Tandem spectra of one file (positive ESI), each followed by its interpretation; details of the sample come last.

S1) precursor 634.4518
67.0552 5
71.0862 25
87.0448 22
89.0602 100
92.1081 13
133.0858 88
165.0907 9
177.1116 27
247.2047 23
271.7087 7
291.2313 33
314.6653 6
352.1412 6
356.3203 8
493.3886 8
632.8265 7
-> Fragments with one fitting formula: 89.0602 C4H9O2+, 87.0448 C4H7O2+, 71.0862 C5H11+. Commonly read as 89.0602 (polyethylene glycol unit), though other structures fit. RT 18.2 min.

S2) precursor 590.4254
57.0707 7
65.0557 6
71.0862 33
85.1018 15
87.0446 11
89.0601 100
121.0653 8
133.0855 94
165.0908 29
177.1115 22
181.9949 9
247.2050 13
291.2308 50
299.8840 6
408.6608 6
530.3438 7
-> Fragments with one fitting formula: 121.0653 C8H9O+, 89.0601 C4H9O2+, 87.0446 C4H7O2+, 85.1018 C6H13+, 71.0862 C5H11+. Commonly read as 89.0601 (polyethylene glycol unit), though other structures fit. RT 18.2 min.

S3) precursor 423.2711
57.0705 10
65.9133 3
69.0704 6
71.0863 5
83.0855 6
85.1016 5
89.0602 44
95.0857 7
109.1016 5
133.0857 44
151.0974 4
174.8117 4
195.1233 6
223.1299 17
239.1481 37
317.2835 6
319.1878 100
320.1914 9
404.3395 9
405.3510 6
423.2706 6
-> Fragments with one fitting formula: 109.1016 C8H13+, 95.0857 C7H11+, 89.0602 C4H9O2+, 83.0855 C6H11+, 69.0704 C5H9+, 57.0705 C4H9+. Commonly read as 89.0602 (polyethylene glycol unit), though other structures fit. RT 18.2 min.

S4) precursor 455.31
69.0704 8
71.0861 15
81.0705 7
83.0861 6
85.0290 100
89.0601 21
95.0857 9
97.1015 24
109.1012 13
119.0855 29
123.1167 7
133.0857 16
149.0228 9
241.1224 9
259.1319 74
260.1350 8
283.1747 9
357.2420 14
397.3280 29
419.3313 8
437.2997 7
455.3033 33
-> Fragments with one fitting formula: 123.1167 C9H15+, 119.0855 C9H11+, 109.1012 C8H13+, 97.1015 C7H13+, 95.0857 C7H11+, 89.0601 C4H9O2+, 85.0290 C4H5O2+, 83.0861 C6H11+, 81.0705 C6H9+, 71.0861 C5H11+, 69.0704 C5H9+. Commonly read as 89.0601 (polyethylene glycol unit), though other structures fit. RT 18.3 min.

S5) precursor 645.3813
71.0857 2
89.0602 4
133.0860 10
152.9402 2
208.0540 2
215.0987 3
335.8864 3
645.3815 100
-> Fragments with one fitting formula: 133.0860 C6H13O3+, 89.0602 C4H9O2+, 71.0857 C5H11+. Commonly read as 133.0860 (polyethylene glycol unit), 89.0602 (polyethylene glycol unit), though other structures fit. RT 18.3 min.

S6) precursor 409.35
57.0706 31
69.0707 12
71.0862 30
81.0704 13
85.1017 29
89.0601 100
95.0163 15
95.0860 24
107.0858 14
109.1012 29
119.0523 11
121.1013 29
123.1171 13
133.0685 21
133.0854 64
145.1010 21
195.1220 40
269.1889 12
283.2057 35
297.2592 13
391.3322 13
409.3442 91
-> Fragments with one fitting formula: 145.1010 C11H13+, 123.1171 C9H15+, 121.1013 C9H13+, 109.1012 C8H13+, 107.0858 C8H11+, 95.0860 C7H11+, 89.0601 C4H9O2+, 85.1017 C6H13+, 81.0704 C6H9+, 71.0862 C5H11+, 69.0707 C5H9+, 57.0706 C4H9+. Commonly read as 89.0601 (polyethylene glycol unit), though other structures fit. RT 18.3 min.

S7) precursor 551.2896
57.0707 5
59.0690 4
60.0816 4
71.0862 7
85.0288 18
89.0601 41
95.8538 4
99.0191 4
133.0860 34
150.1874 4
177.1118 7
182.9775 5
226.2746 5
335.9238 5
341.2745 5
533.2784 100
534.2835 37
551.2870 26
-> Fragments with one fitting formula: 89.0601 C4H9O2+, 85.0288 C4H5O2+, 71.0862 C5H11+, 57.0707 C4H9+. Commonly read as 89.0601 (polyethylene glycol unit), 85.0288 (the acylcarnitine marker), though other structures fit. RT 18.3 min.

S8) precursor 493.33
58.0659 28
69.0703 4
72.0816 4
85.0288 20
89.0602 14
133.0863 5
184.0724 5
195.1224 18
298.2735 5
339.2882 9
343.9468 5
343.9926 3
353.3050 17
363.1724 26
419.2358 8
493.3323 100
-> Fragments with one fitting formula: 133.0863 C6H13O3+, 89.0602 C4H9O2+, 85.0288 C4H5O2+, 72.0816 C4H10N+, 69.0703 C5H9+, 58.0659 C3H8N+. Commonly read as 133.0863 (polyethylene glycol unit), 89.0602 (polyethylene glycol unit), though other structures fit. RT 18.3 min.

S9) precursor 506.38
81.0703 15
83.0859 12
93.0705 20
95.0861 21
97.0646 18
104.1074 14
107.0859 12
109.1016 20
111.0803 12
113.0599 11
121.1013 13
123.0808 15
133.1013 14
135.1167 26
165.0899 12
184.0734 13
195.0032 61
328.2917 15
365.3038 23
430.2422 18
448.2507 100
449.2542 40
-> Fragments with one fitting formula: 135.1167 C10H15+, 133.1013 C10H13+, 123.0808 C8H11O+, 121.1013 C9H13+, 113.0599 C6H9O2+, 109.1016 C8H13+, 107.0859 C8H11+, 104.1074 C5H14NO+, 95.0861 C7H11+, 93.0705 C7H9+, 83.0859 C6H11+, 81.0703 C6H9+. RT 18.3 min.

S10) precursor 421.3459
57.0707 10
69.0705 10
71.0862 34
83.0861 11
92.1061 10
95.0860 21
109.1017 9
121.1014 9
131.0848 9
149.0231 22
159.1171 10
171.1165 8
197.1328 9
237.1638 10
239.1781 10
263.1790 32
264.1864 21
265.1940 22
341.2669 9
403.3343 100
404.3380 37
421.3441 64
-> Fragments with one fitting formula: 159.1171 C12H15+, 121.1014 C9H13+, 109.1017 C8H13+, 95.0860 C7H11+, 83.0861 C6H11+, 71.0862 C5H11+, 69.0705 C5H9+, 57.0707 C4H9+. RT 18.3 min.

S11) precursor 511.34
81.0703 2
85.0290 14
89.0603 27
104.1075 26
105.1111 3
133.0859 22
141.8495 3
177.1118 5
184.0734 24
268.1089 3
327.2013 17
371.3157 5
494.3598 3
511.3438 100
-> Fragments with one fitting formula: 104.1075 C5H14NO+, 89.0603 C4H9O2+, 85.0290 C4H5O2+, 81.0703 C6H9+. Commonly read as 104.1075 (choline), 89.0603 (polyethylene glycol unit), though other structures fit. RT 18.4 min.

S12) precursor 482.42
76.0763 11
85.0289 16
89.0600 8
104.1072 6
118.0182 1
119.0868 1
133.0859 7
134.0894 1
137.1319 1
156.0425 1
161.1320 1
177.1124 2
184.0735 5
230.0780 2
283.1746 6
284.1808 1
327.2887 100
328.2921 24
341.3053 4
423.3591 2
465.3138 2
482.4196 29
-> Fragments with one fitting formula: 104.1072 C5H14NO+, 89.0600 C4H9O2+, 85.0289 C4H5O2+, 76.0763 C3H10NO+. RT 18.4 min.

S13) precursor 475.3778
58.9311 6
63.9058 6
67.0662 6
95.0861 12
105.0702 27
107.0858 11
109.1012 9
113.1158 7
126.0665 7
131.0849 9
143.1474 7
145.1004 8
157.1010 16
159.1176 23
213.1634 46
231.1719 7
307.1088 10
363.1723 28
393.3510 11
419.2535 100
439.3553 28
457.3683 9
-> Fragments with one fitting formula: 159.1176 C12H15+, 126.0665 C5H8N3O+, 109.1012 C8H13+, 107.0858 C8H11+, 105.0702 C8H9+, 95.0861 C7H11+. RT 18.4 min.

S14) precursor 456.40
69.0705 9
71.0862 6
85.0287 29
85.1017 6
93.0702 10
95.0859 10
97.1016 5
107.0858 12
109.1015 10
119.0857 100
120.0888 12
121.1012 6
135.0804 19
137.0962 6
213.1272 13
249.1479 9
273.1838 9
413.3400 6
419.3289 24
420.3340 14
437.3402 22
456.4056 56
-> Fragments with one fitting formula: 137.0962 C9H13O+, 121.1012 C9H13+, 119.0857 C9H11+, 109.1015 C8H13+, 107.0858 C8H11+, 97.1016 C7H13+, 95.0859 C7H11+, 93.0702 C7H9+, 85.1017 C6H13+, 85.0287 C4H5O2+, 71.0862 C5H11+, 69.0705 C5H9+. RT 18.4 min.

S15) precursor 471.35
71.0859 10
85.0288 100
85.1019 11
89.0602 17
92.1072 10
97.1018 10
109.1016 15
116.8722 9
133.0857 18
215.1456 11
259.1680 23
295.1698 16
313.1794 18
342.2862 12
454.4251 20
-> Fragments with one fitting formula: 109.1016 C8H13+, 97.1018 C7H13+, 89.0602 C4H9O2+, 85.1019 C6H13+, 85.0288 C4H5O2+, 71.0859 C5H11+. Commonly read as 89.0602 (polyethylene glycol unit), though other structures fit. RT 18.5 min.

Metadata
Species: Theonella swinhoei
Instrument: Q Exactive
Preparation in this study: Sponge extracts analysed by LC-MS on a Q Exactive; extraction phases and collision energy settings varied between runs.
Dataset: Theonella swinhoei (white chemotype)
